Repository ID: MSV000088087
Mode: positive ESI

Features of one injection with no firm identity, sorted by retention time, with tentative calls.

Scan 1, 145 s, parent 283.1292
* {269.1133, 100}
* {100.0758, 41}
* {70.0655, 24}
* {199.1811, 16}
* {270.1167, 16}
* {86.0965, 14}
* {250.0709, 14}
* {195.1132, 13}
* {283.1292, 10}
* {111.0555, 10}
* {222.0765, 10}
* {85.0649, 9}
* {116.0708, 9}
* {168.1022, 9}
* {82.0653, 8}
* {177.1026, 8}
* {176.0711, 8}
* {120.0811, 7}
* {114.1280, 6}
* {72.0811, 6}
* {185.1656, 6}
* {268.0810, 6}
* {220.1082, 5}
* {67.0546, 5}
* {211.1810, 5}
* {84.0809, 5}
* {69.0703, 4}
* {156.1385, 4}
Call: Small ions: 168.1022 C9H14NO2+, 120.0811 C8H10N+, 116.0708 C5H10NO2+, 114.1280 C7H16N+, 111.0555 C5H7N2O+, 100.0758 C5H10NO+, 86.0965 C5H12N+, 85.0649 C5H9O+, 82.0653 C5H8N+, 72.0811 C4H10N+, 70.0655 C4H8N+. Commonly read as 70.0655 (proline immonium), though other structures fit. Ranked ion formulas (unconfirmed): C13H19N2O5+, score 0.23.

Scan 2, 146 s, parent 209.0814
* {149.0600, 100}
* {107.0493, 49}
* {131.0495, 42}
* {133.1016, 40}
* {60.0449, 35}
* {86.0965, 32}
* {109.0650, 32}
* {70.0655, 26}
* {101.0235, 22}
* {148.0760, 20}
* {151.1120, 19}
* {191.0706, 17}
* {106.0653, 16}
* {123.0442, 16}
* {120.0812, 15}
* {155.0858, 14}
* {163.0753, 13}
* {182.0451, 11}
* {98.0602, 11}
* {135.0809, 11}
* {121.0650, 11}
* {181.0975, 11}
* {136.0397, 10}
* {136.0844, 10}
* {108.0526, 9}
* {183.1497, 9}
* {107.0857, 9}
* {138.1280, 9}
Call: Losses from the precursor: H2O to 191.0706, CH2O2 to 163.0753, C2H4O2 to 149.0600, C2H2O3 to 135.0809. Small ions: 155.0858 C12H11+, 135.0809 C9H11O+, 133.1016 C10H13+, 123.0442 C7H7O2+, 121.0650 C8H9O+, 109.0650 C7H9O+, 107.0857 C8H11+, 107.0493 C7H7O+, 106.0653 C7H8N+, 101.0235 C4H5O3+, 98.0602 C5H8NO+, 70.0655 C4H8N+, 60.0449 C2H6NO+. Commonly read as 70.0655 (proline immonium), though other structures fit.

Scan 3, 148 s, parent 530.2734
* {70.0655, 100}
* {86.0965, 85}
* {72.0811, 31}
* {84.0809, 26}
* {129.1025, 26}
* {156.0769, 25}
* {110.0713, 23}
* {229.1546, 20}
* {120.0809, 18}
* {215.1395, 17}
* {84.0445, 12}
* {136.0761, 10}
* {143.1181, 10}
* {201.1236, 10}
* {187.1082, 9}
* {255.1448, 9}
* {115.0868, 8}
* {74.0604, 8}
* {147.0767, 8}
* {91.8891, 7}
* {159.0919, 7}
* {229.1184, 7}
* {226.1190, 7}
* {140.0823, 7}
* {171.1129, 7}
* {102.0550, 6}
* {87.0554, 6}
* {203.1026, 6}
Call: Small ions: 171.1129 C8H15N2O2+, 159.0919 C10H11N2+, 156.0769 C6H10N3O2+, 147.0767 C5H11N2O3+, 143.1181 C7H15N2O+, 140.0823 C6H10N3O+, 136.0761 C8H10NO+, 129.1025 C6H13N2O+, 120.0809 C8H10N+, 115.0868 C5H11N2O+, 110.0713 C5H8N3+, 102.0550 C4H8NO2+, 87.0554 C3H7N2O+, 86.0965 C5H12N+, 84.0809 C5H10N+, 84.0445 C4H6NO+, 74.0604 C3H8NO+, 72.0811 C4H10N+, 70.0655 C4H8N+. Commonly read as 120.0809 (phenylalanine immonium), 110.0713 (histidine immonium), 86.0965 (leucine or isoleucine immonium), though other structures fit.

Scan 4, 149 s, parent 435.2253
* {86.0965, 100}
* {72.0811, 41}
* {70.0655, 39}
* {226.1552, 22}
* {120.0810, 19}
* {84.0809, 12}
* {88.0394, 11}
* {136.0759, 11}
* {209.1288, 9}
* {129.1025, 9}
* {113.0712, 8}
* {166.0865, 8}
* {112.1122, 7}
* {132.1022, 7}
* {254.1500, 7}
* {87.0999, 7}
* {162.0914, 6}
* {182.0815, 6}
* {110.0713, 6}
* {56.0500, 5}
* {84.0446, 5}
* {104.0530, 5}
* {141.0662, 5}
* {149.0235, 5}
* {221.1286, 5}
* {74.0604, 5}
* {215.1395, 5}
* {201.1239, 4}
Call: Small ions: 166.0865 C9H12NO2+, 136.0759 C8H10NO+, 132.1022 C6H14NO2+, 129.1025 C6H13N2O+, 120.0810 C8H10N+, 113.0712 C5H9N2O+, 112.1122 C7H14N+, 110.0713 C5H8N3+, 88.0394 C3H6NO2+, 86.0965 C5H12N+, 84.0809 C5H10N+, 72.0811 C4H10N+, 70.0655 C4H8N+. Commonly read as 120.0810 (phenylalanine immonium), 86.0965 (leucine or isoleucine immonium), 70.0655 (proline immonium), though other structures fit.

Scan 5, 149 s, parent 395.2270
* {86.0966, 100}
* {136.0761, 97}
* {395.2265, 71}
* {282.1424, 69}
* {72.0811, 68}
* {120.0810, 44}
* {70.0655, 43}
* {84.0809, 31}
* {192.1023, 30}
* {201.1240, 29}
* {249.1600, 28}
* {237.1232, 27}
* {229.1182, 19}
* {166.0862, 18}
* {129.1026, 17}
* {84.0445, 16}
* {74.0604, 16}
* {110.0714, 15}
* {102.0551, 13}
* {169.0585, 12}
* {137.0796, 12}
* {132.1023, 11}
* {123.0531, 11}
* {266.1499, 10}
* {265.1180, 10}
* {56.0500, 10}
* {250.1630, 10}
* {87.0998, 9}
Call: Tentative composition C17H32N4NaO5+. Confidence 0.52.
Assigned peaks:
56.0500 C3H6N+
70.0655 C4H8N+
72.0811 C4H10N+
74.0604 C3H8NO+
84.0445 C4H6NO+
84.0809 C5H10N+
86.0966 C5H12N+
102.0551 C4H8NO2+
110.0714 C5H8N3+
120.0810 C8H10N+
123.0531 C4H8N2NaO+
129.1026 C6H13N2O+
132.1023 C6H14NO2+
136.0761 C8H10NO+
166.0862 C9H12NO2+
169.0585 C5H10N2NaO3+
192.1023 C11H14NO2+
201.1240 C9H17N2O3+ loss of C8H15N2NaO2
229.1182 C10H17N2O4+ loss of C7H15N2NaO
237.1232 C12H17N2O3+ loss of C5H15N2NaO2
249.1600 C14H21N2O2+ loss of C3H11N2NaO3
266.1499 C13H20N3O3+ loss of C4H12NNaO2
282.1424 C11H21N3NaO4+ loss of C6H11NO
395.2265 C17H32N4NaO5+ precursor

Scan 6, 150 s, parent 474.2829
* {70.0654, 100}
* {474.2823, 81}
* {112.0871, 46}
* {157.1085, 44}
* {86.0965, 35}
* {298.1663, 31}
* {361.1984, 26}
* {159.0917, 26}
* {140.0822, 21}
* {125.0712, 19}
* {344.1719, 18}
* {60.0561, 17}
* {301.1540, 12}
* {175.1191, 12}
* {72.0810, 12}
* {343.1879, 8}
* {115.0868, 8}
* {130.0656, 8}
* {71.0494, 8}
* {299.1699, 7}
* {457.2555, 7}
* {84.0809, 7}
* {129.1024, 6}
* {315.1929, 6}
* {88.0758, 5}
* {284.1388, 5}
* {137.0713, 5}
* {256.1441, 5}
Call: Tentatively CCC(C)C(NC(=O)C(Cc1c[nH]c2ccccc12)NC(=O)C(N)CCCN=C(N)N)C(=O)O or a related isomer (C23H35N7O4, [M+H]+). Class: Polypeptides. Confidence 0.52.
Assigned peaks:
70.0654 C4H8N+
71.0494 C4H7O+
72.0810 C4H10N+
84.0809 C5H10N+
86.0965 C5H12N+
88.0758 C4H10NO+
112.0871 C5H10N3+
115.0868 C5H11N2O+
125.0712 C6H9N2O+
129.1024 C6H13N2O+
130.0656 C9H8N+
137.0713 C7H9N2O+
140.0822 C6H10N3O+
157.1085 C6H13N4O+
159.0917 C10H11N2+
175.1191 C6H15N4O2+
256.1441 C15H18N3O+
298.1663 C16H20N5O+ loss of C7H16N2O3
301.1540 C15H19N5O2+•
315.1929 C16H23N6O+ loss of C7H13NO3
343.1879 C17H23N6O2+ loss of C6H13NO2
344.1719 C17H22N5O3+ loss of C6H14N2O
361.1984 C17H25N6O3+ loss of C6H11NO
457.2555 C23H33N6O4+ loss of NH3
474.2823 C23H36N7O4+ precursor

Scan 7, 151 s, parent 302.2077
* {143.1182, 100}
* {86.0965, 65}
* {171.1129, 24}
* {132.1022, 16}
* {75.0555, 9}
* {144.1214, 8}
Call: Tentatively Gly-Leu-Ile, CCC(C)C(NC(=O)C(CC(C)C)NC(=O)CN)C(=O)O or a related isomer (C14H27N3O4, [M+H]+). Confidence 0.50.
Candidates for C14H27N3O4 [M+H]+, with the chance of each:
Gly-Ile-Ile, CCC(C)C(NC(=O)C(NC(=O)CN)C(C)CC)C(=O)O (17%)
Gly-Leu-Ile, CCC(C)C(NC(=O)C(CC(C)C)NC(=O)CN)C(=O)O (5%)
Gly-Ile-Leu, CCC(C)C(NC(=O)CN)C(=O)NC(CC(C)C)C(=O)O (4%)
not listed (74%)
Assigned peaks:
75.0555 C2H7N2O+
86.0965 C5H12N+
132.1022 C6H14NO2+ loss of C8H14N2O2
143.1182 C7H15N2O+ loss of C7H13NO3
171.1129 C8H15N2O2+ loss of C6H13NO2

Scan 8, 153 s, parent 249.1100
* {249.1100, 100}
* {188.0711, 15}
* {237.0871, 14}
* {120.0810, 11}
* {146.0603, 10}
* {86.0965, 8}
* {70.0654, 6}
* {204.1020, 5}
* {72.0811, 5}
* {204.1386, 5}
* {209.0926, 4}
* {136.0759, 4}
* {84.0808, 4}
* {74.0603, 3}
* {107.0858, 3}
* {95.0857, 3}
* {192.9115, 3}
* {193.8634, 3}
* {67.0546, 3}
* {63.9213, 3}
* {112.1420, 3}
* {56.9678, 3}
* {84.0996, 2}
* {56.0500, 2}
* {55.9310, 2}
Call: Small ions: 120.0810 C8H10N+, 107.0858 C8H11+, 95.0857 C7H11+, 86.0965 C5H12N+, 84.0808 C5H10N+, 74.0603 C3H8NO+, 72.0811 C4H10N+, 70.0654 C4H8N+, 67.0546 C5H7+, 56.0500 C3H6N+. Commonly read as 120.0810 (phenylalanine immonium), 86.0965 (leucine or isoleucine immonium), 84.0808 (lysine or pipecolate immonium), though other structures fit.

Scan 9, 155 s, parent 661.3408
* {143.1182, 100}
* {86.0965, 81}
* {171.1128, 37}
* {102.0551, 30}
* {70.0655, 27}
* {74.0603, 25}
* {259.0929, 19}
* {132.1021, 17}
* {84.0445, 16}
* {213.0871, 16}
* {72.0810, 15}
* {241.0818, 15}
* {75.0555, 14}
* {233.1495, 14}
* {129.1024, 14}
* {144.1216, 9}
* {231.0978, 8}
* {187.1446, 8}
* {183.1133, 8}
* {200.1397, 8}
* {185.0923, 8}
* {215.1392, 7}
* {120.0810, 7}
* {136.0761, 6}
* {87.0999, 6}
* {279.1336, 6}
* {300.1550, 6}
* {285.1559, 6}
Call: Small ions: 171.1128 C8H15N2O2+, 143.1182 C7H15N2O+, 136.0761 C8H10NO+, 132.1021 C6H14NO2+, 129.1024 C6H13N2O+, 120.0810 C8H10N+, 102.0551 C4H8NO2+, 86.0965 C5H12N+, 84.0445 C4H6NO+, 75.0555 C2H7N2O+, 74.0603 C3H8NO+, 72.0810 C4H10N+, 70.0655 C4H8N+. Commonly read as 86.0965 (leucine or isoleucine immonium), 84.0445 (glutamate or glutamine fragment), 70.0655 (proline immonium), though other structures fit. Ranked ion formulas (unconfirmed): C28H49N6O12+, score 0.42.

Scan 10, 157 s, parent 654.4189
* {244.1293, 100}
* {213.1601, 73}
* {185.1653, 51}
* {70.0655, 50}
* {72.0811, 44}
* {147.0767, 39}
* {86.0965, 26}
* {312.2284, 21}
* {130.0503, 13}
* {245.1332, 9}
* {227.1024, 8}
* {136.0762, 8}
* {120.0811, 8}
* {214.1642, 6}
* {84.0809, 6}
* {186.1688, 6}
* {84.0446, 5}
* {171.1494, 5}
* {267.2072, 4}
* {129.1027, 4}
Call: Small ions: 171.1494 C9H19N2O+, 147.0767 C5H11N2O3+, 136.0762 C8H10NO+, 130.0503 C5H8NO3+, 120.0811 C8H10N+, 86.0965 C5H12N+, 84.0809 C5H10N+, 84.0446 C4H6NO+, 72.0811 C4H10N+, 70.0655 C4H8N+. Commonly read as 86.0965 (leucine or isoleucine immonium), 70.0655 (proline immonium), though other structures fit. Ranked ion formulas (unconfirmed): C31H56N7O8+, score 0.37.

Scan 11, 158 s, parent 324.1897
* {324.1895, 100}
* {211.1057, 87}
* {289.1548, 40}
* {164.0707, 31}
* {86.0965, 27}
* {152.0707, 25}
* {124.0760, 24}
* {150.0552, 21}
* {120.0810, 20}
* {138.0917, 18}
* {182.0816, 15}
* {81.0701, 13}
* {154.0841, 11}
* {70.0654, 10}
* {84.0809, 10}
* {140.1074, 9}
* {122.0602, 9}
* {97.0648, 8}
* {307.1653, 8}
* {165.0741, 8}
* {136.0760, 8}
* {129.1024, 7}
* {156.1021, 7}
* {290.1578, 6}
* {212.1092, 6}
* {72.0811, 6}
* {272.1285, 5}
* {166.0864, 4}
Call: Ion C14H27N3NaO4+, likely [M+Na]+ of C14H27N3O4; structure open. Confidence 0.74.
Assigned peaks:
70.0654 C4H8N+
72.0811 C4H10N+
81.0701 C6H9+
84.0809 C5H10N+
86.0965 C5H12N+
97.0648 C6H9O+
120.0810 C8H10N+
122.0602 C7H8NO+
124.0760 C7H10NO+
129.1024 C6H13N2O+ loss of C8H14NNaO3
136.0760 C8H10NO+ loss of C6H17N2NaO3
138.0917 C8H12NO+ loss of C6H15N2NaO3
140.1074 C8H14NO+ loss of C6H13N2NaO3
150.0552 C8H8NO2+ loss of C6H19N2NaO2
152.0707 C8H10NO2+ loss of C6H17N2NaO2
154.0841 C6H13NNaO2+ loss of C8H14N2O2
156.1021 C8H14NO2+ loss of C6H13N2NaO2
164.0707 C9H10NO2+ loss of C5H17N2NaO2
166.0864 C9H12NO2+ loss of C5H15N2NaO2
182.0816 C9H12NO3+ loss of C5H15N2NaO
211.1057 C8H16N2NaO3+ loss of C6H11NO
324.1895 C14H27N3NaO4+ precursor

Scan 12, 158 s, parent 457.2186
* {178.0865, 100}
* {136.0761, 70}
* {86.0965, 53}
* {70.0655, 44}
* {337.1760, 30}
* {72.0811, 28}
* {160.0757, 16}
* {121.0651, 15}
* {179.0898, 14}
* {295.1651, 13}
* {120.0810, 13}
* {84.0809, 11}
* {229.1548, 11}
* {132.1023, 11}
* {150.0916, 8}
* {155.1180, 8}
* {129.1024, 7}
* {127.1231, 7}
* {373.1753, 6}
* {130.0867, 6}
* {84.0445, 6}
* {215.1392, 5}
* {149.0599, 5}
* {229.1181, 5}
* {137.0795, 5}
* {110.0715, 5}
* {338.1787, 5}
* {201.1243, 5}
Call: Ion C21H33N2O9+, likely [M+H]+ of C21H32N2O9; structure open. Class: Carboxylic acids and derivatives. Confidence 0.73.
Assigned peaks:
70.0655 C4H8N+
72.0811 C4H10N+
84.0445 C4H6NO+
84.0809 C5H10N+
86.0965 C5H12N+
120.0810 C8H10N+
121.0651 C8H9O+
127.1231 C7H15N2+
129.1024 C6H13N2O+
130.0867 C6H12NO2+
132.1023 C6H14NO2+
136.0761 C8H10NO+
149.0599 C9H9O2+
150.0916 C9H12NO+
155.1180 C8H15N2O+
160.0757 C10H10NO+
178.0865 C10H12NO2+
201.1243 C9H17N2O3+
215.1392 C10H19N2O3+
229.1181 C10H17N2O4+
229.1548 C11H21N2O3+
295.1651 C15H23N2O4+ loss of C6H10O5
337.1760 C17H25N2O5+ loss of C4H8O4
373.1753 C20H25N2O5+ loss of CH8O4

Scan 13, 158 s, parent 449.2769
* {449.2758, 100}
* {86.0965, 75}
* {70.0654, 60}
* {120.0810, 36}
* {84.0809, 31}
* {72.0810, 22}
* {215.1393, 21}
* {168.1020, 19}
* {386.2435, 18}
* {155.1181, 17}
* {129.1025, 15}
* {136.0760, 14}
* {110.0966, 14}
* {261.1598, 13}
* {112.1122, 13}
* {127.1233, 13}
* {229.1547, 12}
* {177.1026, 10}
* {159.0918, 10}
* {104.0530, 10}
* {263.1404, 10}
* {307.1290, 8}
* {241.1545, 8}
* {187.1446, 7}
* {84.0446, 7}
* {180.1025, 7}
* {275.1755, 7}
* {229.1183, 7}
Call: Tentative composition C23H37N4O5+. A better scan would help confirm this. Confidence 0.66.
Assigned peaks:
70.0654 C4H8N+
72.0810 C4H10N+
84.0446 C4H6NO+
84.0809 C5H10N+
86.0965 C5H12N+
110.0966 C7H12N+
112.1122 C7H14N+
120.0810 C8H10N+
127.1233 C7H15N2+
129.1025 C6H13N2O+
136.0760 C8H10NO+
155.1181 C8H15N2O+
159.0918 C10H11N2+
168.1020 C9H14NO2+
177.1026 C10H13N2O+
180.1025 C10H14NO2+
187.1446 C9H19N2O2+
215.1393 C10H19N2O3+
229.1183 C10H17N2O4+
229.1547 C11H21N2O3+
241.1545 C12H21N2O3+
261.1598 C15H21N2O2+ loss of C8H16N2O3
263.1404 C14H19N2O3+ loss of C9H18N2O2
275.1755 C16H23N2O2+ loss of C7H14N2O3
307.1290 C15H19N2O5+ loss of C8H18N2
386.2435 C22H32N3O3+ loss of CH5NO2
449.2758 C23H37N4O5+ precursor

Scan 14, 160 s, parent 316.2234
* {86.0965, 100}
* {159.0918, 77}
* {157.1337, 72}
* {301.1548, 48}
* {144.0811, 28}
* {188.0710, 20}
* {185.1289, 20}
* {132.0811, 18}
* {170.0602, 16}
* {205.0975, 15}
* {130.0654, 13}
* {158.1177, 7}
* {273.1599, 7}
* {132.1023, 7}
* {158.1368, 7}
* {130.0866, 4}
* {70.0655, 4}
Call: Tentative composition C15H30N3O4+. Confidence 0.71.
Assigned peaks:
70.0655 C4H8N+
86.0965 C5H12N+
130.0654 C9H8N+ loss of C6H22N2O4
130.0866 C6H12NO2+ loss of C9H18N2O2
132.0811 C9H10N+ loss of C6H20N2O4
132.1023 C6H14NO2+ loss of C9H16N2O2
144.0811 C10H10N+ loss of C5H20N2O4
157.1337 C8H17N2O+ loss of C7H13NO3
158.1177 C8H16NO2+ loss of C7H14N2O2
159.0918 C10H11N2+ loss of C5H19NO4
170.0602 C11H8NO+ loss of C4H22N2O3
185.1289 C9H17N2O2+ loss of C6H13NO2

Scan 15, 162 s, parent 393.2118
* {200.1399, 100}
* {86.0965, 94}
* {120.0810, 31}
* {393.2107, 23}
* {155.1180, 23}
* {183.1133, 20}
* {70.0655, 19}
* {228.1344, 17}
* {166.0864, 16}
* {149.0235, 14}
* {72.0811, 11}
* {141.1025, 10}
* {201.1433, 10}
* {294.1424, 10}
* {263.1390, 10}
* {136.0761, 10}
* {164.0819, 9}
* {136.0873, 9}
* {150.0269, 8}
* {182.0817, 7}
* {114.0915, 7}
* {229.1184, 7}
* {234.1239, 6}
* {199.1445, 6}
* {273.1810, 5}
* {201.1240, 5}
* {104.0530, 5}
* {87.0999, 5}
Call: Ion C19H29N4O5+, likely [M+H]+ of C19H28N4O5; structure open. Class: Polypeptides. Confidence 0.90.
Assigned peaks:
70.0655 C4H8N+
72.0811 C4H10N+
86.0965 C5H12N+
114.0915 C6H12NO+
120.0810 C8H10N+
136.0761 C8H10NO+
136.0873 C7H10N3+
141.1025 C7H13N2O+
149.0235 C8H5O3+
155.1180 C8H15N2O+
164.0819 C8H10N3O+
166.0864 C9H12NO2+
182.0817 C9H12NO3+
183.1133 C9H15N2O2+
199.1445 C10H19N2O2+ loss of C9H10N2O3
200.1399 C9H18N3O2+ loss of C10H11NO3
201.1240 C9H17N2O3+ loss of C10H12N2O2
228.1344 C10H18N3O3+ loss of C9H11NO2
229.1184 C10H17N2O4+ loss of C9H12N2O
234.1239 C12H16N3O2+ loss of C7H13NO3
263.1390 C14H19N2O3+ loss of C5H10N2O2
273.1810 C13H25N2O4+ loss of C6H4N2O
393.2107 C19H29N4O5+ precursor
